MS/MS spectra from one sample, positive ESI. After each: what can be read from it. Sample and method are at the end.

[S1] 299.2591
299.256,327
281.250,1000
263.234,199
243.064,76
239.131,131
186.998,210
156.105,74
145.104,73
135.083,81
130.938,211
Composition C18H35O3+; not identified further. This scan alone may not settle the call. RT 0.9 min.

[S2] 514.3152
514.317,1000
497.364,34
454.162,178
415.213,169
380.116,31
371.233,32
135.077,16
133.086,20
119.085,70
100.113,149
Small ions: 133.086 C6H13O3+, 119.085 C9H11+, 100.113 C6H14N+. RT 0.8 min.

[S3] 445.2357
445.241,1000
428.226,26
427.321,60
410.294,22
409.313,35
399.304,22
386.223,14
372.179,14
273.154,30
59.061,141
Not annotated. RT 1.2 min.

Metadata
Species: Homo sapiens
This injection: clinical group: Pre-diabetic; method: reversed-phase LC-MS QTOF positive mode; material: plasma; neuropathy: no neuropathy
Data set: Metabolomics Workbench ST000744 - GNPS - Metabolomics of intensive weight management clinic (IWMC) weight loss
Keywords: Metabolomics Workbench, ST000744, MS analysis
